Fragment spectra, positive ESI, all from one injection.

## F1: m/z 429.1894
> 50 % | 413.197
10–50 % | 83.049 [C5H7O+] / 95.049 [C6H7O+] / 107.086 [C8H11+] / 119.086 [C9H11+] / 121.101 [C9H13+] / 133.101 [C10H13+] / 145.101 [C11H13+] / 157.101 [C12H13+] / 159.081 [C11H11O+] / 161.096 [C11H13O+] / 171.117 [C13H15+] / 199.112 [C14H15O+] / 211.112 [C15H15O+] / 353.175 [C22H25O4+ loss of H5NaO3] / 367.191 / 385.201 / 395.187
Annotation: Tentative composition C22H30NaO7+. Another ion of the same compound would help confirm this. RT 6.9 min.

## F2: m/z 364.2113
> 50 % | 301.144 [C18H21O4+ loss of C2H9NO] / 319.154 [C18H23O5+ loss of C2H7N] / 347.149 / 364.213 [precursor]
10–50 % | 241.122 / 255.139 [C17H19O2+] / 283.133 [C18H19O3+ loss of C2H11NO2] / 283.169 [C19H23O2+ loss of CH7NO3] / 300.167 / 301.180 [C19H25O3+ loss of CH5NO2] / 311.164 [C20H23O3+ loss of 2 H2O + NH3] / 318.176 / 328.160 / 329.138 / 329.176 [C20H25O4+ loss of H2O + NH3] / 346.166 / 346.208 / 347.186 [C20H27O5+ loss of NH3]
Annotation: Likely formula C20H26O5 ([M+NH4]+, ion C20H30NO5+). RT 7.0 min.

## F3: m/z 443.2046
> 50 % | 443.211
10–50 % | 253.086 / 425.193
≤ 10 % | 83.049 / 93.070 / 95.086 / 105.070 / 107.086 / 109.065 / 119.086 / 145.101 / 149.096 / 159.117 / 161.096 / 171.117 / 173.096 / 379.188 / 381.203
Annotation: Losses from the precursor: CH2O2 + H2O to 379.188. Candidate ion formulas, none certain: C18H36O10P+, score 0.76; C23H32NaO7+, score 0.14. If right, neutral C18H35O10P, [M+H]+. Assuming C18H36O10P+: peaks explained: 425.193 C18H34O9P+, 381.203 C17H34O7P+, 379.188 C17H32O7P+, 173.096 C12H13O+, 171.117 C13H15+, 161.096 C11H13O+, 159.117 C12H15+, 149.096 C10H13O+, 145.101 C11H13+, 119.086 C9H11+, 109.065 C7H9O+, 107.086 C8H11+, 105.070 C8H9+, 95.086 C7H11+, 93.070 C7H9+, 83.049 C5H7O+. RT 7.1 min.

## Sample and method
Source given for the study: environmental samples
Acquired on: Q Exactive
Study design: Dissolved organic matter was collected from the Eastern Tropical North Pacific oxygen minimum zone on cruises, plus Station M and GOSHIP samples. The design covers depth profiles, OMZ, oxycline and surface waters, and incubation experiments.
Sample metadata: setting: oxycline; method: C18 reverse phase, Q Exactive, positive ESI; material: dissolved organic matter from seawater (PPL extract); extract: solid phase extraction (PPL), methanol
Dataset: Lab ETNP 2017 and 2018
MassIVE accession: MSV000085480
